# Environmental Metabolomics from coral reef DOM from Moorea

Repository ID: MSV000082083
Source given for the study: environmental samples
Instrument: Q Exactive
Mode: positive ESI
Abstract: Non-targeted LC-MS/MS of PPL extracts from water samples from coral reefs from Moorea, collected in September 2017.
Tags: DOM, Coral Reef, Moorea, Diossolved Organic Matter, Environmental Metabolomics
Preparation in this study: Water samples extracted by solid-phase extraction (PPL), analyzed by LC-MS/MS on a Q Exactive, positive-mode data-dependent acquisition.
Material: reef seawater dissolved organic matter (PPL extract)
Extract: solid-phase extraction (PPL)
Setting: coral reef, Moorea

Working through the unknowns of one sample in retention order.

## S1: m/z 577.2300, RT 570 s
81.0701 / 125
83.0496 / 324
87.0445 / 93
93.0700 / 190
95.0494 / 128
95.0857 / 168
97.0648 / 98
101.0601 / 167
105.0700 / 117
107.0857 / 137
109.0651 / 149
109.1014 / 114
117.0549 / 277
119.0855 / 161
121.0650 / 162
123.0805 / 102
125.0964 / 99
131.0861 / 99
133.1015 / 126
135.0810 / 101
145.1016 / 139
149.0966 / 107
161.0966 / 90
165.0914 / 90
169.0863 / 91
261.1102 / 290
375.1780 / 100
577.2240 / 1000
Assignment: Small ions: 169.0863 C9H13O3+, 165.0914 C10H13O2+, 149.0966 C10H13O+, 145.1016 C11H13+, 135.0810 C9H11O+, 133.1015 C10H13+, 131.0861 C10H11+, 125.0964 C8H13O+, 123.0805 C8H11O+, 121.0650 C8H9O+, 119.0855 C9H11+, 117.0549 C5H9O3+, 109.1014 C8H13+, 109.0651 C7H9O+, 107.0857 C8H11+, 105.0700 C8H9+, 101.0601 C5H9O2+, 97.0648 C6H9O+, 95.0857 C7H11+, 95.0494 C6H7O+, 93.0700 C7H9+, 87.0445 C4H7O2+, 83.0496 C5H7O+, 81.0701 C6H9+.

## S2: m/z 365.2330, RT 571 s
81.0702 / 290 (C6H9+)
93.0701 / 210 (C7H9+)
99.0806 / 919 (C6H11O+)
105.0701 / 261 (C8H9+)
119.0858 / 238 (C9H11+)
121.0650 / 219 (C8H9O+)
131.0858 / 272 (C10H11+)
133.0651 / 258 (C9H9O+)
145.1014 / 341 (C11H13+)
147.0806 / 231 (C10H11O+)
155.0858 / 432 (C12H11+)
157.1015 / 348 (C12H13+)
163.1120 / 227 (C11H15O+)
171.1171 / 424 (C13H15+)
173.0965 / 557 (C12H13O+)
181.1015 / 281 (C14H13+)
189.1277 / 257 (C13H17O+)
191.1071 / 206 (C12H15O2+)
199.1121 / 917 (C14H15O+)
201.0914 / 552
217.1228 / 1000 (C14H17O2+)
219.1020 / 284 (C13H15O3+)
231.1385 / 328 (C15H19O2+)
269.1903 / 219 (C19H25O+ (loss of C2H8O4))
297.1849 / 840 (C20H25O2+ (loss of CH8O3))
315.1954 / 723 (C20H27O3+ (loss of CH6O2))
347.2225 / 242 (C21H31O4+ (loss of H2O))
365.2311 / 210 (C21H33O5+ (precursor))
Assignment: Tentatively CCCCCC(=O)C=CC1C(O)CC(=O)C1CC=CCCCC(=O)OC (C21H32O5, [M+H]+).
Ranked candidates for C21H32O5 [M+H]+: CCCCCC(=O)C=CC1C(O)CC(=O)C1CC=CCCCC(=O)OC (0.62) | other (0.38)

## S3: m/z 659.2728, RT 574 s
107.0858 / 27 (C8H11+)
121.1015 / 26 (C9H13+)
149.0241 / 59 (C8H5O3+)
207.0656 / 73 (C11H11O4+)
315.1357 / 35
404.1971 / 49 (C24H26N3O3+)
439.2128 / 26
472.1865 / 30 (C27H26N3O5+)
485.2193 / 79
486.2244 / 27
499.2350 / 73
500.2426 / 41
504.2146 / 229 (C28H30N3O6+)
511.2301 / 62
526.2156 / 40
527.2668 / 83 (C31H35N4O4+)
537.2502 / 71
541.2462 / 61 (C31H33N4O5+)
543.2250 / 27 (C30H31N4O6+)
555.2617 / 101 (C32H35N4O5+)
557.2421 / 31
571.2593 / 43 (C34H37NO7+•)
572.2650 / 367 (C34H38NO7+ (loss of CHN3O2))
581.2377 / 50 (C30H35N3O9+•)
599.2510 / 202 (C33H35N4O7+ (loss of C2H4O2))
615.2828 / 99 (C34H39N4O7+ (loss of CO2))
641.2620 / 99 (C35H37N4O8+ (loss of H2O))
659.2719 / 1000 (C35H39N4O9+ (precursor))
Assignment: Tentative composition C35H39N4O9+.
